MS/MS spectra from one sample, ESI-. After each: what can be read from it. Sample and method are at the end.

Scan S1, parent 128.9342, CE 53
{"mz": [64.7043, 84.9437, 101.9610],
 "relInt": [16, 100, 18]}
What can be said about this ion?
Reads as inorganic or metal-containing ion. A better scan would help confirm this. The spectrum may be mixed. Observed at 25.7 min.

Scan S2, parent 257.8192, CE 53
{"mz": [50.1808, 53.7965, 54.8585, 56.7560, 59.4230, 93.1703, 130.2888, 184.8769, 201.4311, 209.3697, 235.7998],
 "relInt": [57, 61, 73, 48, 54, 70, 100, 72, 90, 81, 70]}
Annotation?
Reads as inorganic or metal-containing ion. A better scan would help confirm this. Observed at 25.7 min.

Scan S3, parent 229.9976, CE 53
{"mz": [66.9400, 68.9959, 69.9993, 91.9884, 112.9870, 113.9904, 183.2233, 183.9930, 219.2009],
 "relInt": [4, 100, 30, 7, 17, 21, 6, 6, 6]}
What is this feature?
Ion formula probably C4H3F6O4-. What was isolated is the M+1 isotope of that ion. Observed at 25.8 min.

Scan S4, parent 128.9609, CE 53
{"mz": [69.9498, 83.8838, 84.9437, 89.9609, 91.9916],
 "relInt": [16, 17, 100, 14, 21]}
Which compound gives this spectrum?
Reads as inorganic or metal-containing ion. The spectrum may be mixed. Observed at 25.8 min.

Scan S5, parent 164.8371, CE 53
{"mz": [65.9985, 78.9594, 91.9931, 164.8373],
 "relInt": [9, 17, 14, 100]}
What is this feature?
Reads as inorganic or metal-containing ion. A better scan would help confirm this. Observed at 25.8 min.

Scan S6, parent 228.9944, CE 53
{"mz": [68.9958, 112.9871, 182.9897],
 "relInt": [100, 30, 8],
 "ann": ["CF3-", "", "C3HF6O2- (CH2O2 lost)"]}
Best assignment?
Ion formula probably C4H3F6O4-. Observed at 25.9 min.

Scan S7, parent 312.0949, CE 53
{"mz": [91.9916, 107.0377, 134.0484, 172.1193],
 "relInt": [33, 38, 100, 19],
 "ann": ["", "C6H5NO-•", "", ""]}
Best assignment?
Tentatively Adenosine, Nc1ncnc2c1ncn2C1OC(CO)C(O)C1O (C10H13N5O4, [M+HCOO]-). Observed at 25.9 min.
Possible structures for C10H13N5O4 [M+HCOO]- (probability): Adenosine, Nc1ncnc2c1ncn2C1OC(CO)C(O)C1O, p=0.68; something else, p=0.32

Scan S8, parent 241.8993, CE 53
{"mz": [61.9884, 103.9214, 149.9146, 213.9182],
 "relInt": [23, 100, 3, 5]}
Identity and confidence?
Reads as inorganic or metal-containing ion. Observed at 25.9 min.

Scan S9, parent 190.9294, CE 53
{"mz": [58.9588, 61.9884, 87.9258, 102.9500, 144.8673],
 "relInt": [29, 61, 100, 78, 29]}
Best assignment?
Reads as inorganic or metal-containing ion. Observed at 26.0 min.

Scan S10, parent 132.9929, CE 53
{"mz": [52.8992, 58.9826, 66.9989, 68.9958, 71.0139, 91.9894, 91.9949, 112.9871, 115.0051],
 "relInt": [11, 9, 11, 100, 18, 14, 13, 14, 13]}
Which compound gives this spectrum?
Low-mass fragments fit 71.0139 C3H3O2-. The spectrum may be mixed. Observed at 26.0 min.

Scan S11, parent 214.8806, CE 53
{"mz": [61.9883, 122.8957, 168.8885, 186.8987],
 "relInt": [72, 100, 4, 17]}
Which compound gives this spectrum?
Reads as inorganic or metal-containing ion. Observed at 26.0 min.

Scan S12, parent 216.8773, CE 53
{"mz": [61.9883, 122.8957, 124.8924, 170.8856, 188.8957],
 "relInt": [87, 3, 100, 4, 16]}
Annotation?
Reads as inorganic or metal-containing ion. Observed at 26.0 min.

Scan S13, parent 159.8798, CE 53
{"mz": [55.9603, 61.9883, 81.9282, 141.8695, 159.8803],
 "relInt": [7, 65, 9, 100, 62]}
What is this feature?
Reads as inorganic or metal-containing ion. Observed at 26.1 min.

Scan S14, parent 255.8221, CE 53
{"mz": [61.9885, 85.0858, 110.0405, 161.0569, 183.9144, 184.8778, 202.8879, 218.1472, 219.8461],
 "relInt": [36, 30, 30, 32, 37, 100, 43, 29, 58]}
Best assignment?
Reads as inorganic or metal-containing ion. Observed at 26.1 min.

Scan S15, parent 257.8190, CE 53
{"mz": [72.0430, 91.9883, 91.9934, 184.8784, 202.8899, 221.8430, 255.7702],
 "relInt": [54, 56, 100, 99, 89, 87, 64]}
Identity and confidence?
Reads as inorganic or metal-containing ion. A better scan would help confirm this. Observed at 26.2 min.

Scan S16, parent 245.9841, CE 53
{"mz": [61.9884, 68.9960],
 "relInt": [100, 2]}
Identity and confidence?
Candidate ion formulas, none certain: C4H9NO7PS- (68% of fragment height). Observed at 26.2 min.

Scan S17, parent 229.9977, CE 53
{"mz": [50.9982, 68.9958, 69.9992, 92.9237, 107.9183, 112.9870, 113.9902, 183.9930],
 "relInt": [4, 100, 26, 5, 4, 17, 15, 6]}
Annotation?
Ion formula probably C4H3F6O4-. What was isolated is the M+1 isotope of that ion. Observed at 26.2 min.

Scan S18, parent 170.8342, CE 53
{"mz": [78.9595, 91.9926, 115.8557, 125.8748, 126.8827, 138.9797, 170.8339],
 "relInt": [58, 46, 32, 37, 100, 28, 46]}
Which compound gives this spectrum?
Reads as inorganic or metal-containing ion. A better scan would help confirm this. The spectrum may be mixed. Observed at 26.2 min.

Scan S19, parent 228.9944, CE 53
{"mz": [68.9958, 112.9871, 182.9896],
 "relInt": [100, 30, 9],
 "ann": ["CF3-", "", "C3HF6O2- (CH2O2 lost)"]}
What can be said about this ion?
Ion formula probably C4H3F6O4-. Observed at 26.3 min.

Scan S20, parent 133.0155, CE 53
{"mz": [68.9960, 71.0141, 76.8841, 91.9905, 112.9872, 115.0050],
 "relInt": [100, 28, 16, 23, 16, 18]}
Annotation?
Low-mass fragments fit 71.0141 C3H3O2-. The spectrum may be mixed. Observed at 26.3 min.

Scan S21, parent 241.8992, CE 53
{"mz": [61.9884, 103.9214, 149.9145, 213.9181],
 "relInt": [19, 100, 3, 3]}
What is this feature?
Reads as inorganic or metal-containing ion. Observed at 26.3 min.

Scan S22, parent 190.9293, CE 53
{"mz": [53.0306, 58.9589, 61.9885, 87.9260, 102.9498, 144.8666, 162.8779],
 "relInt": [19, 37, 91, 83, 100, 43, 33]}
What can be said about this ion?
Reads as inorganic or metal-containing ion. Observed at 26.4 min.

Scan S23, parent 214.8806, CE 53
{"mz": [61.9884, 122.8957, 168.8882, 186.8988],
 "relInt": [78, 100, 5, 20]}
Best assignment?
Reads as inorganic or metal-containing ion. Observed at 26.4 min.

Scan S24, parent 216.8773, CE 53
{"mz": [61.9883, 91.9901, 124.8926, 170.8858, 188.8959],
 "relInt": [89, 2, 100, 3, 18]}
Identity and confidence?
Reads as inorganic or metal-containing ion. Observed at 26.4 min.

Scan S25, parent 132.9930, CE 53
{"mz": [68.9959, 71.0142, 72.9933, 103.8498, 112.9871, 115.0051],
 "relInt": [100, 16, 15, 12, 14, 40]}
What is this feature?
Low-mass fragments fit 71.0142 C3H3O2-. The spectrum may be mixed. Observed at 26.4 min.

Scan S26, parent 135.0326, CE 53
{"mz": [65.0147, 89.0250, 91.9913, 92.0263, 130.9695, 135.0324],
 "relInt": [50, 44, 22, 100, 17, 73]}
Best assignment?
Losses from the precursor: HNCO to 92.0263. Observed at 26.4 min.

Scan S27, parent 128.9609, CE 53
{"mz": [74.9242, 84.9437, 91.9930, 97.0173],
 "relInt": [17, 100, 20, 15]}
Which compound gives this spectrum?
Reads as inorganic or metal-containing ion. The spectrum may be mixed. Observed at 26.5 min.

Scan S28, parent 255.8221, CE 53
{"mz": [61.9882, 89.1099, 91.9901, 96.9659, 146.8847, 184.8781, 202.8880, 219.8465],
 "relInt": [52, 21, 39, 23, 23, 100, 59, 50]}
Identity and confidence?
Reads as inorganic or metal-containing ion. Observed at 26.5 min.

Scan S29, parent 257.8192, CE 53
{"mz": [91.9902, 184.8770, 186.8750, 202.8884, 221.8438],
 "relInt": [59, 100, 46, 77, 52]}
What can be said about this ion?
Reads as inorganic or metal-containing ion. Observed at 26.6 min.

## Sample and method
Organism or sample type: Mus musculus
Instrument: Thermo Q Exactive Orbitrap
Preparation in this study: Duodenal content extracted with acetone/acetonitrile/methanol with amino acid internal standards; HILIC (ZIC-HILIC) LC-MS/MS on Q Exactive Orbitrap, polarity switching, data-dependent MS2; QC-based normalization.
Sample metadata: time: 4 h after injection; material: duodenum intestinal content; treatment: vehicle (saline); sample source: Intestinal content; treatment group: Vehicle
Title: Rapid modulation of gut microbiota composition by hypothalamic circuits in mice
